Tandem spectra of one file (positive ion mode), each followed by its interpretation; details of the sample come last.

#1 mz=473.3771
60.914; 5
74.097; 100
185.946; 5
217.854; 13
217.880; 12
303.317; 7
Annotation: Tentative formulas, best first: C26H53N2O3S+ (41% of fragment height). Low-mass fragments fit 74.097 C4H12N+. Retention 751 s.

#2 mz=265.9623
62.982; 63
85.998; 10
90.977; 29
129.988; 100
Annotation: Reads as inorganic or metal-containing ion. Retention 752 s.

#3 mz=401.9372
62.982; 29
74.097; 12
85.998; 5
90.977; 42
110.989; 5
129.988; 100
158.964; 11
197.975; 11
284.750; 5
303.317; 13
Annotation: Reads as inorganic or metal-containing ion. Retention 757 s.

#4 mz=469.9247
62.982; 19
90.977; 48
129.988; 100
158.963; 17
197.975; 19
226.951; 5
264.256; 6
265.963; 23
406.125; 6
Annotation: Reads as inorganic or metal-containing ion. Retention 757 s.

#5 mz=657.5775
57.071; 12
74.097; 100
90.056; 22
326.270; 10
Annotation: Tentative formulas, best first: C38H77N2O6+ (67% of fragment height). Low-mass fragments fit 90.056 C3H8NO2+, 74.097 C4H12N+. Retention 760 s.

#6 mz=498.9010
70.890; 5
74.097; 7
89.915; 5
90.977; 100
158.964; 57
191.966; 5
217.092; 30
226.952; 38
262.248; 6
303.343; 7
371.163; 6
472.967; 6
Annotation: Likely salt cluster ion: C7H3O10F6Na6+. Retention 762 s.

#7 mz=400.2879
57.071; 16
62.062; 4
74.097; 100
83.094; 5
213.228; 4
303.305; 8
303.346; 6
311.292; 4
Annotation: Tentative formulas, best first: C22H42NO3S+ (61% of fragment height). The first would be C22H41NO3S as [M+H]+. Under C22H42NO3S+: peaks explained: 303.305 C22H39+, 74.097 C4H12N+, 57.071 C4H9+. Retention 762 s.

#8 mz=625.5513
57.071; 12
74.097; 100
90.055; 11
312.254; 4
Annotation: Tentative formulas, best first: C37H73N2O5+ (71% of fragment height). The first would be C37H72N2O5 as [M+H]+. Under C37H73N2O5+: fragments: 90.055 C3H8NO2+, 74.097 C4H12N+, 57.071 C4H9+. Retention 763 s.

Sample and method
Source given for the study: environmental samples
Mass spectrometer: Q Exactive HF
Study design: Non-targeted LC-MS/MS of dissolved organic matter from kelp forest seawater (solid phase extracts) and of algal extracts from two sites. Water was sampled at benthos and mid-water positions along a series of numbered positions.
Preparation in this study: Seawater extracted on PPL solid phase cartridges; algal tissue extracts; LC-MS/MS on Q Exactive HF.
This injection: water position: Mid_water; extract: PPL solid phase extraction; setting: kelp forest site 1; material: seawater dissolved organic matter
Dataset: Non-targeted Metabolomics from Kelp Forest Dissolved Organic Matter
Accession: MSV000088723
